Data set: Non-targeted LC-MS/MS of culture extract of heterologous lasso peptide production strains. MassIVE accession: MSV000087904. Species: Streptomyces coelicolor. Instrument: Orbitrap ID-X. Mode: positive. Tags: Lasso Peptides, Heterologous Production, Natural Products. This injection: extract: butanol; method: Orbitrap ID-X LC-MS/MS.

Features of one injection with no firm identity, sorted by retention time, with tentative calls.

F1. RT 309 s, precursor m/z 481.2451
462.9198	3
377.7396	3
350.1508	29	C20H20N3O3+
322.1559	44
318.1823	15
304.1393	4
301.1555	22	C17H21N2O3+
277.1338	6	C18H17N2O+
191.0818	100	C10H11N2O2+
187.0870	17	C11H11N2O+
163.0863	4
159.0919	41	C10H11N2+
144.0812	6	C10H10N+
136.0758	77	C8H10NO+
132.0806	15	C9H10N+
130.0652	10	C9H8N+
105.0163	3
101.1031	4
100.1099	4
86.0963	6	C5H12N+
85.0395	20	C3H5N2O+
70.0649	4	C4H8N+
-> [M+H]+ of C26H32N4O5; a weak lead is CC(C)CC(NC(=O)C(Cc1c[nH]c2ccccc12)NC(=O)C(N)Cc1ccc(O)cc1)C(=O)O or something close to it.
Candidates for C26H32N4O5 [M+H]+, with the chance of each: CC(C)CC(NC(=O)C(Cc1c[nH]c2ccccc12)NC(=O)C(N)Cc1ccc(O)cc1)C(=O)O: 10%; not listed: 90%

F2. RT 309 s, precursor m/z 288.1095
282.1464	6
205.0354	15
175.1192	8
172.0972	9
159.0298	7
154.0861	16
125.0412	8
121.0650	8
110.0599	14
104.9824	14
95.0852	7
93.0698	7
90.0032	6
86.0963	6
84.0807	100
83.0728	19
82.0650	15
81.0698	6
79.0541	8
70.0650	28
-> Low-mass fragments fit 172.0972 C8H14NO3+, 154.0861 C8H12NO2+, 121.0650 C8H9O+, 110.0599 C6H8NO+, 95.0852 C7H11+, 93.0698 C7H9+, 86.0963 C5H12N+, 84.0807 C5H10N+, 82.0650 C5H8N+, 81.0698 C6H9+, 79.0541 C6H7+, 70.0650 C4H8N+. Candidate ion formulas, none certain: C13H22NO2S2+ (85% of fragment height). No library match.

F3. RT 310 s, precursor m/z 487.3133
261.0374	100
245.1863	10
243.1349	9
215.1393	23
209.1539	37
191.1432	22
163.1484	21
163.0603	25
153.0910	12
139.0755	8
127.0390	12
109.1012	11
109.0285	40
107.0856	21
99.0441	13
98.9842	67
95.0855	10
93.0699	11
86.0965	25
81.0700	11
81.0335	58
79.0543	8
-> Low-mass fragments fit 163.1484 C12H19+, 163.0603 C6H11O5+, 139.0755 C8H11O2+, 127.0390 C6H7O3+, 109.1012 C8H13+, 109.0285 C6H5O2+, 107.0856 C8H11+, 99.0441 C5H7O2+, 95.0855 C7H11+, 93.0699 C7H9+, 86.0965 C5H12N+, 81.0700 C6H9+, 81.0335 C5H5O+, 79.0543 C6H7+. Formula: undetermined. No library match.

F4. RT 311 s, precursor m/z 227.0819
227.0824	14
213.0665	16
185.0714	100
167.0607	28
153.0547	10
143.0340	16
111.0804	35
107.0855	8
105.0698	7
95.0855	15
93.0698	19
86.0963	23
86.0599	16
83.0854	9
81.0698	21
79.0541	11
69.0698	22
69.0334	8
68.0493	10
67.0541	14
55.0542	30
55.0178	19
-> Likely formula C13H10N2O2 ([M+H]+, ion C13H11N2O2+).

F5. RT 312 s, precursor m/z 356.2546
356.2539	5	C18H34N3O4+ (precursor)
243.1705	89	C12H23N2O3+
239.1757	17	C13H23N2O2+
211.1807	35	C12H23N2O+
197.1650	28	C11H21N2O+
154.1590	100	C10H20N+
100.1122	3
98.0964	24	C6H12N+
95.0852	2
86.0964	25	C5H12N+
84.0808	4
81.0698	2
72.0808	6	C4H10N+
69.0699	7	C5H9+
-> Likely formula C18H33N3O4 ([M+H]+, ion C18H34N3O4+). Class: Carboxylic acids and derivatives.

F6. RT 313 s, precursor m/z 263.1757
263.1750	5	C15H23N2O2+ (precursor)
259.1213	4
189.1027	100	C11H13N2O+ (C4H10O lost)
171.0922	13
163.0868	83	C9H11N2O+
161.1075	31	C10H13N2+
161.0711	51	C9H9N2O+
152.9203	4
147.0919	5	C9H11N2+
147.0554	8	C8H7N2O+
146.0826	4
145.0761	64	C9H9N2+
135.0556	10	C7H7N2O+
121.0759	47	C7H9N2+
120.0810	4
105.0335	18	C7H5O+
91.0546	4	C7H7+
72.0231	3
70.0651	8	C4H8N+
67.0540	4
57.0335	5	C3H5O+
55.9343	3
-> Best ion formula, uncertain: C15H23N2O2+.

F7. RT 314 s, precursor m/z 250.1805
250.1816	37	C15H24NO2+ (precursor)
232.1705	100	C15H22NO+ (H2O lost)
161.0838	6
120.0811	7	C8H10N+
-> Likely formula C15H23NO2 ([M+H]+, ion C15H24NO2+).
Candidates for C15H23NO2 [M+H]+, with the chance of each: CC1OCCC1n1ccc2c1CC(C)(C)CC2O: 10%; Nupharolutine, CC1CCC(c2ccoc2)N2CC(C)(O)CCC12: 4%; not listed: 86%

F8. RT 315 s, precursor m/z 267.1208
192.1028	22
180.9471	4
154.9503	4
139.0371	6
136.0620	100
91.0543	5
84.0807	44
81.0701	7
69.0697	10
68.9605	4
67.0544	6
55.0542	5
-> Low-mass fragments fit 91.0543 C7H7+, 84.0807 C5H10N+, 81.0701 C6H9+, 69.0697 C5H9+, 67.0544 C5H7+, 55.0542 C4H7+. Formula: undetermined. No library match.

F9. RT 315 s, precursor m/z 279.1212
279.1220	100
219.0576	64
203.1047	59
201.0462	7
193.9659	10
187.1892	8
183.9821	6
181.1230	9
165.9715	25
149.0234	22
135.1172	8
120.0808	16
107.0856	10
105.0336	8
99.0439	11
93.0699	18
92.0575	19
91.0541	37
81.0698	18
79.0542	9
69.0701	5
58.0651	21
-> Low-mass fragments fit 135.1172 C10H15+, 120.0808 C8H10N+, 107.0856 C8H11+, 99.0439 C5H7O2+, 93.0699 C7H9+, 91.0541 C7H7+, 81.0698 C6H9+, 79.0542 C6H7+, 69.0701 C5H9+, 58.0651 C3H8N+. Formula: undetermined. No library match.

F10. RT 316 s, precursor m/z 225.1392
225.1396	59	C15H17N2+ (precursor)
207.1024	28
182.0844	32	C12H10N2+•
163.0757	19
155.0599	17	C10H7N2+ (C5H10 lost)
135.0804	14
119.0856	14	C9H11+
109.1012	31	C8H13+
109.0648	100
107.0856	13	C8H11+
105.0699	16	C8H9+
99.0440	24
97.0648	17
95.0855	16	C7H11+
93.0699	26	C7H9+
91.0542	14	C7H7+
83.0491	16
81.0698	73	C6H9+
79.0541	45	C6H7+
71.0490	16
67.0541	32	C5H7+
55.0542	23	C4H7+
-> Likely formula C15H16N2 ([M+H]+, ion C15H17N2+).

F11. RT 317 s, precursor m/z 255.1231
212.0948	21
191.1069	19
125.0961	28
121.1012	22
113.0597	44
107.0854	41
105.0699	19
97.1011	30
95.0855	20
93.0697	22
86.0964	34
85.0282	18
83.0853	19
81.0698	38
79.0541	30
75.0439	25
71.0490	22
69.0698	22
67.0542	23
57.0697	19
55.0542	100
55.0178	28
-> Neutral losses: CH2O2 + H2O to 191.1069, C6H10O5 to 93.0697. Low-mass fragments fit 125.0961 C8H13O+, 121.1012 C9H13+, 113.0597 C6H9O2+, 107.0854 C8H11+, 105.0699 C8H9+, 97.1011 C7H13+, 95.0855 C7H11+, 93.0697 C7H9+, 86.0964 C5H12N+, 85.0282 C4H5O2+, 83.0853 C6H11+, 81.0698 C6H9+, 79.0541 C6H7+, 75.0439 C3H7O2+, 71.0490 C4H7O+, 69.0698 C5H9+, 67.0542 C5H7+, 57.0697 C4H9+, 55.0542 C4H7+, 55.0178 C3H3O+. Formula: undetermined. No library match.

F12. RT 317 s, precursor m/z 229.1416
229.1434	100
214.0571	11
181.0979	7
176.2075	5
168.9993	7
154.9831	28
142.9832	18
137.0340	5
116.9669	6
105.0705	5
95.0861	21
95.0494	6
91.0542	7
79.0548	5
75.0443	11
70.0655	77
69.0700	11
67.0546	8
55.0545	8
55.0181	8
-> Low-mass fragments fit 75.0443 C3H7O2+, 70.0655 C4H8N+, 69.0700 C5H9+. Formula: undetermined. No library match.

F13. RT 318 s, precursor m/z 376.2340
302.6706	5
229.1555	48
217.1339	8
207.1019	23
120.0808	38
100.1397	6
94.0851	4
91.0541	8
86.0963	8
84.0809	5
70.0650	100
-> Low-mass fragments fit 120.0808 C8H10N+, 91.0541 C7H7+, 86.0963 C5H12N+, 70.0650 C4H8N+. Formula: undetermined. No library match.

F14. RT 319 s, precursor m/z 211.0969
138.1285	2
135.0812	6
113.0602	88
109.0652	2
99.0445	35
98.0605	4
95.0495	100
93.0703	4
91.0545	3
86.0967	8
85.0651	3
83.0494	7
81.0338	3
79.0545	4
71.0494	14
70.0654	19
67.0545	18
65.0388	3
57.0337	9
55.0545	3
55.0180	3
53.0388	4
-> Low-mass fragments fit 113.0602 C6H9O2+, 99.0445 C5H7O2+, 95.0495 C6H7O+, 83.0494 C5H7O+, 71.0494 C4H7O+, 70.0654 C4H8N+, 67.0545 C5H7+, 57.0337 C3H5O+. Formula: undetermined. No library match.

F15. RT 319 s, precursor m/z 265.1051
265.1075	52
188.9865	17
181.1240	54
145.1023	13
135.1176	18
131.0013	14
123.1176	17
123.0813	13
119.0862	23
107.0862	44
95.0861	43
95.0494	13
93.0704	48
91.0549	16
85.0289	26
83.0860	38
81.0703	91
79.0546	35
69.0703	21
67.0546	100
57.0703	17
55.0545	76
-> Low-mass fragments fit 95.0861 C7H11+, 95.0494 C6H7O+, 93.0704 C7H9+, 85.0289 C4H5O2+, 83.0860 C6H11+, 81.0703 C6H9+, 79.0546 C6H7+, 69.0703 C5H9+, 67.0546 C5H7+, 57.0703 C4H9+, 55.0545 C4H7+. Formula: undetermined. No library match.

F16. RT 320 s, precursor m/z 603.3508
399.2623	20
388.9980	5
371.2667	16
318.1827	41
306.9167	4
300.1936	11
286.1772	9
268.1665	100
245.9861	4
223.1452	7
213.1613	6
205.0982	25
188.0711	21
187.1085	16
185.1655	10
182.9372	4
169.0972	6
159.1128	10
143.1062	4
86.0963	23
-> Low-mass fragments fit 169.0972 C8H13N2O2+, 159.1128 C7H15N2O2+, 86.0963 C5H12N+. Formula: undetermined. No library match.

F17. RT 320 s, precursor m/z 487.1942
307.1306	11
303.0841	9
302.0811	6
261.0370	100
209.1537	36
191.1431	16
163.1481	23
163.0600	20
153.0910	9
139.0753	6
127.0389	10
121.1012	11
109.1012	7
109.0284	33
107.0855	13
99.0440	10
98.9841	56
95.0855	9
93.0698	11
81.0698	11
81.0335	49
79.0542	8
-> Neutral losses: C6H12O6 to 307.1306. Candidate ion formulas, none certain: C19H36O12P+ (100% of fragment height); C24H32NaO9+ (100% of fragment height). The first would be C19H35O12P as [M+H]+. Under C19H36O12P+: main product ions: 307.1306 C13H24O6P+, 303.0841 C9H20O9P+, 261.0370 C6H14O9P+, 209.1537 C13H21O2+, 191.1431 C13H19O+, 163.1481 C12H19+, 163.0600 C6H11O5+, 153.0910 C9H13O2+, 139.0753 C8H11O2+, 127.0389 C6H7O3+, 121.1012 C9H13+, 109.1012 C8H13+, 109.0284 C6H5O2+, 107.0855 C8H11+, 99.0440 C5H7O2+, 98.9841 H4O4P+, 95.0855 C7H11+, 93.0698 C7H9+, 81.0698 C6H9+, 81.0335 C5H5O+, 79.0542 C6H7+. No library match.

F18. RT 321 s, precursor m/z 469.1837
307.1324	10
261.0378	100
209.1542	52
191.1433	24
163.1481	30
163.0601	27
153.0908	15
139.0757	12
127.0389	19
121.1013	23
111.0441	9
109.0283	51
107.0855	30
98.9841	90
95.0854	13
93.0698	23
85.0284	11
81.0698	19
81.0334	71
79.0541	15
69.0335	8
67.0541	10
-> Low-mass fragments fit 163.1481 C12H19+, 163.0601 C6H11O5+, 139.0757 C8H11O2+, 127.0389 C6H7O3+, 121.1013 C9H13+, 111.0441 C6H7O2+, 109.0283 C6H5O2+, 107.0855 C8H11+, 95.0854 C7H11+, 93.0698 C7H9+, 85.0284 C4H5O2+, 81.0698 C6H9+, 81.0334 C5H5O+, 79.0541 C6H7+, 69.0335 C4H5O+, 67.0541 C5H7+. Candidate ion formulas, none certain: C19H34O11P+ (97% of fragment height); C24H30NaO8+ (100% of fragment height). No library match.

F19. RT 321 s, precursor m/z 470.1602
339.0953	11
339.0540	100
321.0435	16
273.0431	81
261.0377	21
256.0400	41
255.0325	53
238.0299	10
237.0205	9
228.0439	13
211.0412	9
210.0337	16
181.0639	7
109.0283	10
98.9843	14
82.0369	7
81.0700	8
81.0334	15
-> Low-mass fragments fit 109.0283 C6H5O2+, 81.0700 C6H9+, 81.0334 C5H5O+. Candidate ion formulas, none certain: C20H28N3O8S+ (92% of fragment height). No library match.

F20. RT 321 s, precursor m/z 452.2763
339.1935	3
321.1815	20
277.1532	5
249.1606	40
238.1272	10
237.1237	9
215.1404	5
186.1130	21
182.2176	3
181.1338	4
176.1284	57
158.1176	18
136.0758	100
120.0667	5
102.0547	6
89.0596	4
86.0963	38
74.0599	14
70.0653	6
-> Candidate ion formulas, none certain: C23H38N3O6+ (84% of fragment height). The first would be C23H37N3O6 as [M+H]+. Under C23H38N3O6+: fragments: 321.1815 C17H25N2O4+, 249.1606 C14H21N2O2+, 237.1237 C12H17N2O3+, 186.1130 C9H16NO3+, 181.1338 C10H17N2O+, 176.1284 C8H18NO3+, 158.1176 C8H16NO2+, 136.0758 C8H10NO+, 102.0547 C4H8NO2+, 86.0963 C5H12N+, 74.0599 C3H8NO+, 70.0653 C4H8N+. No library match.

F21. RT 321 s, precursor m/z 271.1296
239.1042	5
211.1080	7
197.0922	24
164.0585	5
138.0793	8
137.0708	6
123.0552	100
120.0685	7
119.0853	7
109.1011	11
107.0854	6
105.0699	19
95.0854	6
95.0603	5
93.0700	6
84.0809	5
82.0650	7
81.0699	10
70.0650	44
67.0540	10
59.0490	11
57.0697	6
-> Candidate ion formulas, none certain: C12H19N2O5+ (97% of fragment height). The first would be C12H18N2O5 as [M+H]+. Under C12H19N2O5+: peaks explained: 211.1080 C10H15N2O3+, 197.0922 C9H13N2O3+, 137.0708 C7H9N2O+, 123.0552 C6H7N2O+, 119.0853 C9H11+, 109.1011 C8H13+, 107.0854 C8H11+, 105.0699 C8H9+, 95.0854 C7H11+, 95.0603 C5H7N2+, 93.0700 C7H9+, 84.0809 C5H10N+, 82.0650 C5H8N+, 81.0699 C6H9+, 70.0650 C4H8N+, 67.0540 C5H7+, 59.0490 C3H7O+, 57.0697 C4H9+. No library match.

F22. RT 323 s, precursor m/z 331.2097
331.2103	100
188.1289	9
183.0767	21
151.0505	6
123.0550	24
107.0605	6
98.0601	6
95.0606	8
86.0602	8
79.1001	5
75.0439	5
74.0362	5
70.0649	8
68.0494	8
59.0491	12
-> Low-mass fragments fit 123.0550 C6H7N2O+, 107.0605 C6H7N2+, 98.0601 C5H8NO+, 95.0606 C5H7N2+, 86.0602 C4H8NO+, 75.0439 C3H7O2+, 70.0649 C4H8N+, 68.0494 C4H6N+, 59.0491 C3H7O+. Formula: undetermined. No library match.
